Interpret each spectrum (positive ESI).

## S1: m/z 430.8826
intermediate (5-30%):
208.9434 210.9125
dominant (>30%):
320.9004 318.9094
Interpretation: Likely inorganic or metal-containing ion. This scan alone may not settle the call. Confidence 0.78. RT 76.8 min.

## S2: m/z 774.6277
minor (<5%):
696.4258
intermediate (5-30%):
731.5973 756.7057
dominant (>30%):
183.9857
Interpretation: Ion formula probably C44H87NO7P+. The selected precursor is its M+2 isotope peak. RT 77.5 min.

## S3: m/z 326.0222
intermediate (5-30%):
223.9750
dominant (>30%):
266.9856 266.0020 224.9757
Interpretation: Likely inorganic or metal-containing ion. Confidence 0.80. RT 75.2 min.

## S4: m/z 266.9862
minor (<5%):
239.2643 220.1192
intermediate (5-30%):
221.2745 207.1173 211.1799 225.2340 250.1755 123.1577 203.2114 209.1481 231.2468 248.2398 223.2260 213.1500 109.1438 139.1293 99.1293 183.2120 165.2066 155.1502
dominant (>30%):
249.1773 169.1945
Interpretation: Likely inorganic or metal-containing ion. This scan alone may not settle the call. Confidence 0.78. RT 76.4 min.

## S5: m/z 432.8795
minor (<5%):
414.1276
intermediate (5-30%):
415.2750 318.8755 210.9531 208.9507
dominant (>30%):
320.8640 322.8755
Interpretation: Likely inorganic or metal-containing ion. This scan alone may not settle the call. Confidence 0.77. RT 76.2 min.

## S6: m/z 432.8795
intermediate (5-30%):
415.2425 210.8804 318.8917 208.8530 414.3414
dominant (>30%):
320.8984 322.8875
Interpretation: Likely inorganic or metal-containing ion. Confidence 0.65. RT 77.3 min.

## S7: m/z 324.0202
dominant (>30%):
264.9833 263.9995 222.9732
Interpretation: Precursor loses C2H4O2 to 263.9995. Tentative formulas, best first: C9H10NO12+ (100% of fragment height); C10H14NO7S2+ (100% of fragment height). The first would be C9H9NO12 as [M+H]+. Under C9H10NO12+: fragments: 264.9833 C7H5O11+, 263.9995 C7H6NO10+, 222.9732 C5H3O10+. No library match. RT 76.1 min.

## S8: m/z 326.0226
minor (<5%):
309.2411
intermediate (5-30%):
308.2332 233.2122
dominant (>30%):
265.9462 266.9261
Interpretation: Likely inorganic or metal-containing ion. Confidence 0.80. RT 76.4 min.

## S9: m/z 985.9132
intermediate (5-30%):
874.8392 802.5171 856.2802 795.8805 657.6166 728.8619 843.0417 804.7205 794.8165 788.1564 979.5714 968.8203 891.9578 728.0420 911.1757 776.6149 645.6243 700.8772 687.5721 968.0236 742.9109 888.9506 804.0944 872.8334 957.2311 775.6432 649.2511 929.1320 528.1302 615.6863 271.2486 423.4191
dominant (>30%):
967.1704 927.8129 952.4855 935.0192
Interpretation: Ion formula probably C64H121O6+. Another ion of the same compound would help confirm this. RT 73.5 min.

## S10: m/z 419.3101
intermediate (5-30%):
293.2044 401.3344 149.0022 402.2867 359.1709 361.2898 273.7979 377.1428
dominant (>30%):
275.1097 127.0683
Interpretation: Ion formula probably C18H35N12+. This scan alone may not settle the call. Some main peaks are unassigned, so the spectrum may be mixed. RT 75.6 min.

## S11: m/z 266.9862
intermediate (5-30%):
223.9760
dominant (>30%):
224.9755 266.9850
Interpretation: Likely inorganic or metal-containing ion. Confidence 0.80. RT 77.4 min.

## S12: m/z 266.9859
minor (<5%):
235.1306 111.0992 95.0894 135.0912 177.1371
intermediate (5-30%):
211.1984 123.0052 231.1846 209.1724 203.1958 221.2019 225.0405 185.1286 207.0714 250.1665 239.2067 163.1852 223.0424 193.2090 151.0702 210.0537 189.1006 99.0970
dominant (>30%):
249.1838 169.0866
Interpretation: Likely inorganic or metal-containing ion. This scan alone may not settle the call. Confidence 0.78. RT 75.2 min.

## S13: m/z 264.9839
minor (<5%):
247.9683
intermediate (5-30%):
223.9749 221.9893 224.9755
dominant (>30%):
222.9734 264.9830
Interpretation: Likely inorganic or metal-containing ion. Confidence 0.80. RT 76.1 min.

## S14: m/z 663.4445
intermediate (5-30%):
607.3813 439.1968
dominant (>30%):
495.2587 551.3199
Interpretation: Precursor loses C4H8 to 607.3813. Tentative formulas, best first: C38H63O9+ (84% of fragment height). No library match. RT 74.6 min.

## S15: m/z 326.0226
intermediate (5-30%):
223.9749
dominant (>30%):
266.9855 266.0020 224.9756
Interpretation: Likely inorganic or metal-containing ion. Confidence 0.80. RT 77.4 min.

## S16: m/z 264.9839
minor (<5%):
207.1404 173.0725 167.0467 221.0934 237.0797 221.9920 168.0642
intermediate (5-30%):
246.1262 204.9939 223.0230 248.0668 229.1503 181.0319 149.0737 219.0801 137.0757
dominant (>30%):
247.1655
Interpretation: Likely inorganic or metal-containing ion. This scan alone may not settle the call. Confidence 0.78. RT 77.1 min.

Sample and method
Organism: Homo sapiens
MS platform: LTQ Orbitrap Velos
Study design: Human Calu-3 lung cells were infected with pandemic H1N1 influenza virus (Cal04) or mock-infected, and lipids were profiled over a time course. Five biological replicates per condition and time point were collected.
Material: cultured lung cells, lipid extract
Strain: Calu-3
Treatment: pandemic H1N1 influenza virus (Cal04)
Time: 24 h
Method: lipidomics LC-MS/MS, positive mode, C18 column, LTQ Orbitrap Velos
Extract: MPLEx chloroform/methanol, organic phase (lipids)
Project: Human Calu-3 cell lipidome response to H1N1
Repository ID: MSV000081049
